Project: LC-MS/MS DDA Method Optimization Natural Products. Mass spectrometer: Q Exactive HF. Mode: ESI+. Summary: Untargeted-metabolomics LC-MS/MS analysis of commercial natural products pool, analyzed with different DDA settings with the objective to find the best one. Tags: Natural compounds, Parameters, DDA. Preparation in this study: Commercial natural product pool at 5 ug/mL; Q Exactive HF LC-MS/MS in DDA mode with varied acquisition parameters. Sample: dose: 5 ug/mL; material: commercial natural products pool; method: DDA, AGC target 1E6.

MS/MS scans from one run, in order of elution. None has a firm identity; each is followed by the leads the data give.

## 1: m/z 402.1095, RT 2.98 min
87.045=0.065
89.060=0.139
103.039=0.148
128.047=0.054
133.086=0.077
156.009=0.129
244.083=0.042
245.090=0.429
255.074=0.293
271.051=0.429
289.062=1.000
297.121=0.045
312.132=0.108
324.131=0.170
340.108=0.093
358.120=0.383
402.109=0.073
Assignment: Ion formula probably C17H21N3NaO5S+. Class: Carboxylic acids and derivatives. Estimated probability 0.82.
Assigned peaks: 87.045 C4H7O2+; 103.039 C4H7O3+; 128.047 C7H7NNa+; 245.090 C11H14N2NaO3+; 255.074 C12H12N2NaO3+; 271.051 C12H12N2NaO2S+; 289.062 C12H14N2NaO3S+; 297.121 C15H18N2NaO3+; 312.132 C15H19N3NaO3+ loss of C2H2O2S; 324.131 C16H19N3NaO3+ loss of CH2O2S; 358.120 C16H21N3NaO3S+ loss of CO2; 402.109 C17H21N3NaO5S+ precursor

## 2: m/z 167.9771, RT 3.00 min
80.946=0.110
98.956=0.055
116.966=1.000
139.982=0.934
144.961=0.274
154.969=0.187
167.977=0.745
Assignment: Reads as inorganic or metal-containing ion. Estimated probability 0.80.

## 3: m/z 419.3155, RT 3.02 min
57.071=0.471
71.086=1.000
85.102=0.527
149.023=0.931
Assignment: Ion C26H43O4+, likely [M+H]+ of C26H42O4; structure open. Class: Benzene and substituted derivatives. Estimated probability 0.98.
Assigned peaks: 57.071 C4H9+; 71.086 C5H11+; 85.102 C6H13+; 149.023 C8H5O3+
Ranked candidates for C26H42O4 [M+H]+: Diisononyl phthalate, CC(C)CCCCCCOC(=O)c1ccccc1C(=O)OCCCCCCC(C)C: 0.30; Bis(3,5,5-trimethylhexyl) phthalate, CC(CCOC(=O)c1ccccc1C(=O)OCCC(C)CC(C)(C)C)CC(C)(C)C: 0.05; bis(2,4-dimethylheptyl) benzene-1,2-dicarboxylate, CCCC(C)CC(C)COC(=O)c1ccccc1C(=O)OCC(C)CC(C)CCC: 0.03; something else: 0.62

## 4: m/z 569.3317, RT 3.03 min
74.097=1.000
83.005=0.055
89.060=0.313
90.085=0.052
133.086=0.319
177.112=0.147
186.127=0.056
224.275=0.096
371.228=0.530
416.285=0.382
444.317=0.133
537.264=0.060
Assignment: Low-mass fragments fit 133.086 C6H13O3+, 89.060 C4H9O2+, 74.097 C4H12N+. Formula: undetermined. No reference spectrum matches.

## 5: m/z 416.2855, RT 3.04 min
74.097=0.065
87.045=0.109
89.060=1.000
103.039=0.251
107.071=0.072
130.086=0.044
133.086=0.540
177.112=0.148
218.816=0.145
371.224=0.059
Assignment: Ion C18H42NO9+, likely [M+NH4]+ of C18H38O9; structure open. Class: Organooxygen compounds. Estimated probability 0.80.
Assigned peaks: 87.045 C4H7O2+; 89.060 C4H9O2+; 103.039 C4H7O3+; 107.071 C4H11O3+; 133.086 C6H13O3+; 177.112 C8H17O4+
Ranked candidates for C18H38O9 [M+NH4]+: 3,6,9,12,15,18,21,24-octaoxahexacosan-1-ol, CCOCCOCCOCCOCCOCCOCCOCCOCCO: 0.41; something else: 0.59

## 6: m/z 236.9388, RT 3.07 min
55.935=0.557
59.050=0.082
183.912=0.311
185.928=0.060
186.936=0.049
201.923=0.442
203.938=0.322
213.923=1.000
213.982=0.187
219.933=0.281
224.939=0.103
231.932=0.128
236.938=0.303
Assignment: Reads as inorganic or metal-containing ion. Estimated probability 0.80.

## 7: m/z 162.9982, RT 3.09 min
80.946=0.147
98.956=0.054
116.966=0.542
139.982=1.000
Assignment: Reads as inorganic or metal-containing ion. Estimated probability 0.80.

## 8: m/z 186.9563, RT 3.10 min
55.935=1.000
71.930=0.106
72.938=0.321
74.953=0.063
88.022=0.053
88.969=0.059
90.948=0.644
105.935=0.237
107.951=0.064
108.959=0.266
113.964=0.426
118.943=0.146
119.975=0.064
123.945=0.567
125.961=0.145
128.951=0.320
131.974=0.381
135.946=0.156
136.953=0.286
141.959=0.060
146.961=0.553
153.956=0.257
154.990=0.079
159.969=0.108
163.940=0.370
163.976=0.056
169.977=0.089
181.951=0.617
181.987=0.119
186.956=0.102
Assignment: Reads as inorganic or metal-containing ion. Estimated probability 0.80.

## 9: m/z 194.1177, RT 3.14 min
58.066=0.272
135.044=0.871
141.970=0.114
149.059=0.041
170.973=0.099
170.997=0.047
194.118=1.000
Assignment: Ion C11H16NO2+, likely [M+H]+ of C11H15NO2; structure open. This scan alone may not settle the call. Estimated probability 0.89.
Assigned peaks: 58.066 C3H8N+; 135.044 C8H7O2+ loss of C3H9N; 149.059 C9H9O2+ loss of C2H7N; 194.118 C11H16NO2+ precursor

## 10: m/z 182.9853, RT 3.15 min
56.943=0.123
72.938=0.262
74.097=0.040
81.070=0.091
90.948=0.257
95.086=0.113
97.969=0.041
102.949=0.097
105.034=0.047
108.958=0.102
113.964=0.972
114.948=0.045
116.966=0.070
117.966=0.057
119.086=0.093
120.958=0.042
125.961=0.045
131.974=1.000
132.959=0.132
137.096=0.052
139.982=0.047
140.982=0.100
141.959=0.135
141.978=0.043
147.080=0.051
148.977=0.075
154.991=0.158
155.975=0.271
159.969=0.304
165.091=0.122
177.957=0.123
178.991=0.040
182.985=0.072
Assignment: Reads as inorganic or metal-containing ion. Estimated probability 0.80.

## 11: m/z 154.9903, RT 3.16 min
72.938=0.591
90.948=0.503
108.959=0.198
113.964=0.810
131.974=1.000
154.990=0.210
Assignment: Reads as inorganic or metal-containing ion. Estimated probability 0.80.

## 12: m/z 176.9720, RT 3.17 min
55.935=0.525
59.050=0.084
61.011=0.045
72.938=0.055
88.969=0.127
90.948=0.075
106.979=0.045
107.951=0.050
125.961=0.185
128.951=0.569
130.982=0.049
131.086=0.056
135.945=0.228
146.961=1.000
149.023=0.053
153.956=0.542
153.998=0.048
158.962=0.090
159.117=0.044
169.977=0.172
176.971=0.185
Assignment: Reads as inorganic or metal-containing ion. Estimated probability 0.80.

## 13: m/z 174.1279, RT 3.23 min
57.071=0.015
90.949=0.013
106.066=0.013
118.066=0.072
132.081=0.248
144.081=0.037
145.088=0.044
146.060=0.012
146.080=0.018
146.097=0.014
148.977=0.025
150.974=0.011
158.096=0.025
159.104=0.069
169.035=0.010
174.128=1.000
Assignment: Likely 2,2,4-Trimethyl-1,2-dihydroquinoline, CC1=CC(C)(C)Nc2ccccc21 or a close isomer (C12H15N, [M+H]+). Class: Quinolines and derivatives. Estimated probability 0.72.
Assigned peaks: 57.071 C4H9+; 106.066 C7H8N+ loss of C5H8; 118.066 C8H8N+ loss of C4H8; 132.081 C9H10N+ loss of C3H6; 144.081 C10H10N+ loss of C2H6; 145.088 C10H11N+•; 146.097 C10H12N+ loss of C2H4; 158.096 C11H12N+ loss of CH4; 159.104 C11H13N+•; 174.128 C12H16N+ precursor
Ranked candidates for C12H15N [M+H]+: 2,2,4-Trimethyl-1,2-dihydroquinoline, CC1=CC(C)(C)Nc2ccccc21: 0.43; something else: 0.57

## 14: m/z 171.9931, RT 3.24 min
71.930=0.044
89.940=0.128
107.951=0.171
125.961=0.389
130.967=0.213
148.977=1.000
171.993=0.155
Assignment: Reads as inorganic or metal-containing ion. Estimated probability 0.80.

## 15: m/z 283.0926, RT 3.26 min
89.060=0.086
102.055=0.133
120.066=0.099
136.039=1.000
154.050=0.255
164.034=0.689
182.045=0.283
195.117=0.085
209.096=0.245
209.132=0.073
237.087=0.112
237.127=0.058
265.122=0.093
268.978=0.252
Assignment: Tentatively N-(3-formamido-2-hydroxybenzoyl)-l-threonine, CC(O)C(NC(=O)c1cccc(NC=O)c1O)C(=O)O or a related isomer (C12H14N2O6, [M+H]+). Class: Benzene and substituted derivatives. Estimated probability 0.50.
Assigned peaks: 89.060 C4H9O2+; 102.055 C4H8NO2+; 120.066 C4H10NO3+; 136.039 C7H6NO2+; 154.050 C7H8NO3+; 164.034 C8H6NO3+; 182.045 C8H8NO4+; 237.087 C11H13N2O4+ loss of CH2O2
Ranked candidates for C12H14N2O6 [M+H]+: N-(3-formamido-2-hydroxybenzoyl)-l-threonine, CC(O)C(NC(=O)c1cccc(NC=O)c1O)C(=O)O: 0.36; COC(=O)C(CO)NC(=O)c1cccc(NC=O)c1O: 0.05; CC(OC(=O)c1cccc(NC=O)c1O)C(N)C(=O)O (in silico): 0.04; something else: 0.55

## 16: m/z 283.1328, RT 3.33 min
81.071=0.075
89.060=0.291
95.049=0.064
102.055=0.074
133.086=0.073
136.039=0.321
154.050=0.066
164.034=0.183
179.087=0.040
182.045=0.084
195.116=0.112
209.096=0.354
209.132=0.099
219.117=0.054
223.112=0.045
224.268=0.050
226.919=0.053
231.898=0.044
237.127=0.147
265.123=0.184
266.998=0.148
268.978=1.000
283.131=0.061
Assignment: Ion C18H19O3+, likely [M+H]+ of C18H18O3; structure open. Much of the strong signal is not assigned to this ion.
